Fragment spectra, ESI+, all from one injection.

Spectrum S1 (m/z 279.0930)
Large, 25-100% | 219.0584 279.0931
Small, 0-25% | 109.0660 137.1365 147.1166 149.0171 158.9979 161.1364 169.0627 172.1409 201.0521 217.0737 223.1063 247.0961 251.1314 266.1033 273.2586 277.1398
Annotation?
Composition C18H16OP+; not identified further. A better scan would help confirm this. It comes off at 377 s.

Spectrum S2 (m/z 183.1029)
Large, 25-100% | 127.0391 [C6H7O3+ (C4H8 lost)] 183.1024 [C10H15O3+ (precursor)]
Small, 0-25% | 98.1357 99.0487 99.0800 [C6H11O+ (C4H4O2 lost)] 110.0709 113.9692 128.0423 129.0961 132.9911 134.9296 141.0551 [C7H9O3+ (C3H6 lost)] 141.0910 [C8H13O2+ (C2H2O lost)] 142.9732 147.0358 153.0669 154.0582 159.9673 161.9882 167.0797 177.9824 179.9728
Annotation?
Ion C10H15O3+, likely [M+H]+ of C10H14O3; structure open. A better scan would help confirm this. It comes off at 343 s.

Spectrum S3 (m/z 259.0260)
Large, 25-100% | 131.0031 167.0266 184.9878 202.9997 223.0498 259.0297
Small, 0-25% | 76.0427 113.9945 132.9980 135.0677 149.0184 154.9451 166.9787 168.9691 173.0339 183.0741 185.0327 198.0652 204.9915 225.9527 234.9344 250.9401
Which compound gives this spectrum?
Probably not a sample metabolite as such: iron adduct ion, FeC9H15O5+. A better scan would help confirm this. It comes off at 455 s.

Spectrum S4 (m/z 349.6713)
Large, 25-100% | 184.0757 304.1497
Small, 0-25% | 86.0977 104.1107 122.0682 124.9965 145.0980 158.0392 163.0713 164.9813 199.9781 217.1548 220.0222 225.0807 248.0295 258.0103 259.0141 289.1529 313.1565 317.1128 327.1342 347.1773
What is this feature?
Low-mass fragments fit 86.0977 C5H12N+. It comes off at 481 s.

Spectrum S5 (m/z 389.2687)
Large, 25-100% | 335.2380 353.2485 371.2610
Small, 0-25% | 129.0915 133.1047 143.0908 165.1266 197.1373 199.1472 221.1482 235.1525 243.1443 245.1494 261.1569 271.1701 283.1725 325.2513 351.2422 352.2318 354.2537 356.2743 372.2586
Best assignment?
Mass differences fit 2 H2O to 353.2485, 3 H2O to 335.2380, CH2O2 + H2O to 325.2513. Ranked ion formulas (unconfirmed): C24H37O4+ (score 0.93, explains 53%). Assuming C24H37O4+: assigned ions: 371.2610 C24H35O3+, 353.2485 C24H33O2+, 335.2380 C24H31O+, 325.2513 C23H33O+, 271.1701 C18H23O2+, 199.1472 C15H19+, 165.1266 C11H17O+, 129.0915 C7H13O2+. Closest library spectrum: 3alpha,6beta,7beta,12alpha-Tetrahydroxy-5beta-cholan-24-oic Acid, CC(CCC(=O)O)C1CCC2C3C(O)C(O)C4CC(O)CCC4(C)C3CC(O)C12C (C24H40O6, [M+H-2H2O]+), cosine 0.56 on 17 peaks; too weak to name it. It comes off at 369 s.

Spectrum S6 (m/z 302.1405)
Large, 25-100% | 180.0815 [C13H10N+ (C4H10O4 lost)] 182.0977 [C13H12N+ (C4H8O4 lost)] 210.0918 [C14H12NO+ (C3H8O3 lost)] 256.1328 [C16H18NO2+ (CH2O2 lost)]
Small, 0-25% | 115.0534 [C9H7+ (C8H13NO4 lost)] 155.0821 159.1134 165.0723 167.0739 [C12H9N+•] 168.0764 181.0873 182.0500 183.1001 198.1224 211.0950 219.0139 228.1015 [C14H14NO2+ (C3H6O2 lost)] 238.0856 [C15H12NO2+ (C2H8O2 lost)] 255.1166 257.1373 274.1613 284.1298 [C17H18NO3+ (H2O lost)]
Best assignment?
Ion formula probably C17H20NO4+. It comes off at 356 s.

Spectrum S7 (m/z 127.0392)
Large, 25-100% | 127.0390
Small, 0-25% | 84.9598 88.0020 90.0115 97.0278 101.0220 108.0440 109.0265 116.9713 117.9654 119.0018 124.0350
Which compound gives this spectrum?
Ion formula probably C6H7O3+. It comes off at 456 s.

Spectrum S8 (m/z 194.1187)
Large, 25-100% | 194.1189 [C11H16NO2+ (precursor)]
Small, 0-25% | 108.0416 112.0248 116.9635 123.0316 [C6H5NO2+•] 131.0049 133.0521 [C8H7NO+•] 133.0846 134.0592 [C8H8NO+ (C3H8O lost)] 136.0713 138.0517 147.0518 147.0668 147.1135 148.0758 [C9H10NO+ (C2H6O lost)] 149.0138 161.0825 164.9819 167.0196 170.0505 176.1066 [C11H14NO+ (H2O lost)] 179.0487
What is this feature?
Ion C11H16NO2+, likely [M+H]+ of C11H15NO2; structure open. A better scan would help confirm this. It comes off at 361 s.

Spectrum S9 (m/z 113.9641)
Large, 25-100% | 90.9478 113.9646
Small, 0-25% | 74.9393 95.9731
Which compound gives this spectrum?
Likely inorganic or metal-containing ion. A better scan would help confirm this. It comes off at 549 s.

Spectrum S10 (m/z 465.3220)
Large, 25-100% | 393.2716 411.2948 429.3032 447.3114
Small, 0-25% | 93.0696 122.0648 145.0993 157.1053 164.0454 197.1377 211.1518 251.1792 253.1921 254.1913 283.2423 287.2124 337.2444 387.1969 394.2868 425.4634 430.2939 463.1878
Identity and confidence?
Ion formula probably C27H45O6+. Some main peaks are unassigned, so the spectrum may be mixed. It comes off at 365 s.

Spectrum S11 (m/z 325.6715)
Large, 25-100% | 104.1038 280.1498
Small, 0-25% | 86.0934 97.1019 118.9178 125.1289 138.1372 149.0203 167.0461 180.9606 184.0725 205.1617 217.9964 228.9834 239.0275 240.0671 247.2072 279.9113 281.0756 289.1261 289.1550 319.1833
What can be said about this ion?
Low-mass fragments fit 97.1019 C7H13+. It comes off at 479 s.

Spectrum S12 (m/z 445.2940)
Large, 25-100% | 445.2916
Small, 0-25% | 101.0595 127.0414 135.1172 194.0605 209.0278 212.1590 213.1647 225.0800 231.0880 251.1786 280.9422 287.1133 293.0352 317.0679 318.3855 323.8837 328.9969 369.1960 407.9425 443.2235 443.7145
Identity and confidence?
Ion formula probably C25H42NaO5+. Another ion of the same compound would help confirm this. It comes off at 449 s.

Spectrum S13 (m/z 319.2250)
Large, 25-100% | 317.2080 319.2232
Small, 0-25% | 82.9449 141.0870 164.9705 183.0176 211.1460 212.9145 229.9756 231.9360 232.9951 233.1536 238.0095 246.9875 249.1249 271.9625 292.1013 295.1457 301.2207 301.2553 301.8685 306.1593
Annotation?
Composition C18H32NaO3+; not identified further. Another ion of the same compound would help confirm this. Some main peaks are unassigned, so the spectrum may be mixed. It comes off at 495 s.

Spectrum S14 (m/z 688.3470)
Large, 25-100% | 385.2750 670.3416 [C33H53NO11P+ (H2O lost)] 688.3417 [C33H55NO12P+ (precursor)]
Small, 0-25% | 81.0314 115.0535 [C9H7+] 122.0541 134.0610 [C8H8NO+] 141.0739 152.0703 [C8H10NO2+] 170.0828 [C8H12NO3+] 185.1317 [C14H17+] 188.0919 [C8H14NO4+] 206.1131 386.2782 587.2969 [C29H48O10P+ (C4H7NO2 lost)] 604.3041 [C32H47NO8P+ (CH8O4 lost)] 605.3024 634.3142 [C33H49NO9P+ (3 H2O lost)] 652.3275 [C33H51NO10P+ (2 H2O lost)] 653.3307 671.3423 686.3251
Annotation?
Ion formula probably C33H55NO12P+. It comes off at 466 s.
Ranked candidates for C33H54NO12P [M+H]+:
  18% CCC=CCC=CCC=CCC=CCC=CCC=CCCC(=O)OC(CO)COP(=O)(O)OCCNCC1(O)OCC(O)C(O)C1O
  18% CCC=CCC=CCC=CCC=CCC=CCC=CCCC(=O)OCC(O)COP(=O)(O)OCCNCC1(O)OCC(O)C(O)C1O
  64% something else

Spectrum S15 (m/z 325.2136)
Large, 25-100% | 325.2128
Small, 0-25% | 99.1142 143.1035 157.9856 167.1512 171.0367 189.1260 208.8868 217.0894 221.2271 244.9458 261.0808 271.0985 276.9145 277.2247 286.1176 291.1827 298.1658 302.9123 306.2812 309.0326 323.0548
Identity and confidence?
Composition C20H30NaO2+; not identified further. Another ion of the same compound would help confirm this. Some main peaks are unassigned, so the spectrum may be mixed. It comes off at 580 s.

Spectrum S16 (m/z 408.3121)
Large, 25-100% | 337.2576 354.2817 [C24H36NO+ (3 H2O lost)] 372.2930 [C24H38NO2+ (2 H2O lost)]
Small, 0-25% | 123.1086 133.0939 140.0955 159.1155 184.1239 185.1263 199.1544 211.1531 213.1724 221.1378 227.1509 250.7925 267.2149 277.2047 317.1886 319.2451 [C24H31+ (H11NO4 lost)] 355.2677 373.2961 408.3169
Identity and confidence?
Ion C24H42NO4+, likely [M+H]+ of C24H41NO4; structure open. Likely class: Steroids and steroid derivatives. It comes off at 364 s.
Ranked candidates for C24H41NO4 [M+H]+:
  31% CC(CCC(N)=O)C1CCC2C3C(O)CC4CC(O)CCC4(C)C3CC(O)C12C
  5% CC(CCC(=O)O)C1CCC2C3C(O)CC4CC(N)CCC4(C)C3CC(O)C12C
  5% CC(CCC(N)=O)C1CCC2C3C(O)C(O)C4CC(O)CCC4(C)C3CCC12C (in silico)
  59% something else

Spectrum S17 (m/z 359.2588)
Large, 25-100% | 341.2482 [C23H33O2+ (H2O lost)]
Small, 0-25% | 159.1167 [C12H15+] 172.1230 185.1274 187.1499 [C14H19+ (C9H16O3 lost)] 198.0087 198.1402 199.1481 [C15H19+ (C8H16O3 lost)] 213.1242 213.1643 [C16H21+ (C7H14O3 lost)] 231.1192 231.1409 238.1382 239.1830 256.1113 280.2067 281.2224 297.8966 323.2530 342.1712 342.2534 359.2552 [C23H35O3+ (precursor)]
What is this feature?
Composition C23H35O3+; not identified further. It comes off at 368 s.
Ranked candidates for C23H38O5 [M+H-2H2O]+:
  30% Norcholic acid, CC(CC(=O)O)C1CCC2C3C(O)CC4CC(O)CCC4(C)C3CC(O)C12C
  70% something else

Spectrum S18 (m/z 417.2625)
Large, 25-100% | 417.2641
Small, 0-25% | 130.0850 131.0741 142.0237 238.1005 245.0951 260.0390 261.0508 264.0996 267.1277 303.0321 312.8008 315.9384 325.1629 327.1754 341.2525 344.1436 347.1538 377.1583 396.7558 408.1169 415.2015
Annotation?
Ion formula probably C23H38NaO5+. Another ion of the same compound would help confirm this. It comes off at 366 s.

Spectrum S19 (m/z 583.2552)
Large, 25-100% | 583.2549 [C33H35N4O6+ (precursor)]
Small, 0-25% | 214.1096 [C13H14N2O+•] 224.9850 265.2372 273.1237 [C15H17N2O3+] 297.1245 [C17H17N2O3+] 463.2119 494.1889 [C33H24N3O2+ (H11NO4 lost)] 495.2123 [C30H29N3O4+•] 505.2301 506.2159 [C27H30N4O6+•] 509.2239 [C32H31NO5+•] 510.2253 [C32H32NO5+ (CH3N3O lost)] 523.2408 524.2391 [C31H32N4O4+•] 553.2076 [C31H29N4O6+ (C2H6 lost)] 554.2048 565.2526 566.2506 [C33H34N4O5+•] 567.2529 568.2297 [C32H32N4O6+•] 569.2556
Annotation?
Ion C33H35N4O6+, likely [M+H]+ of C33H34N4O6; structure open. Likely class: Tetrapyrroles and derivatives. It comes off at 442 s.
Ranked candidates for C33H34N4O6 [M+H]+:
  7% C=Cc1c(C=C2NC(=O)C(CCC(=O)O)=C2C)[nH]c(C=c2[nH]c(=CC3=NC(=O)C(CCC(=O)O)=C3C)c(C)c2C=C)c1C
  6% C=CC1=C(C)C(=O)NC1=CC1=NC2=Cc3c(C)c(CCC(=O)O)c(C=C4NC(=O)C(C)=C4CCC(=O)O)n3CCC2=C1C
  5% C=Cc1c(C)c2n(c1C=C1NC(=O)C(CCC(=O)O)=C1C)CCC1=C(C)C(C=C3NC(=O)C(CCC(=O)O)=C3C)=NC1=C2
  82% something else

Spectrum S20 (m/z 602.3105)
Large, 25-100% | 179.0517 473.2646 [C26H37N2O6+ (C2H11NO3S lost)] 602.3089 [C28H48N3O9S+ (precursor)]
Small, 0-25% | 126.0220 [C2H8NO3S+] 142.0320 [C6H8NOS+] 143.1040 162.0207 179.1452 184.0731 200.1304 [C13H16N2+•] 202.0924 233.0642 245.0602 295.2238 [C13H31N2O5+] 308.0954 [C15H18NO4S+] 471.2492 [C26H35N2O6+ (C2H13NO3S lost)] 474.0588 475.2653 510.2858 521.3583 569.3439 600.2964
Annotation?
Ion formula probably C28H48N3O9S+. The call may need more than this one scan. It comes off at 361 s.

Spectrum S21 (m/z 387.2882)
Large, 25-100% | 369.2796 [C25H37O2+ (H2O lost)] 370.2820 387.2881 [C25H39O3+ (precursor)]
Small, 0-25% | 133.1014 [C10H13+] 145.1021 [C11H13+] 146.0375 157.1000 159.1227 185.1296 199.1485 [C15H19+ (C10H20O3 lost)] 211.1531 212.1475 213.1736 227.1419 [C16H19O+ (C9H20O2 lost)] 239.1765 241.1612 241.2021 254.2039 259.1734 303.9375 337.2527 [C24H33O+ (CH6O2 lost)] 371.2888
Best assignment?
Ion formula probably C25H39O3+. It comes off at 448 s.

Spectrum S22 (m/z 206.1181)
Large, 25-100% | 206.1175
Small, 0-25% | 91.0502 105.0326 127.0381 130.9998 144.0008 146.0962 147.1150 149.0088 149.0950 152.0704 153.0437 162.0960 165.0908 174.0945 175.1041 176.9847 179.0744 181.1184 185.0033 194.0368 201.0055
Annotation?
Ion formula probably C12H16NO2+. It comes off at 329 s.

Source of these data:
Organism or sample type: Mus musculus
Mass spectrometer: maXis
Sample metadata: material: liver; treatment: poly I:C, no Streptococcus
Data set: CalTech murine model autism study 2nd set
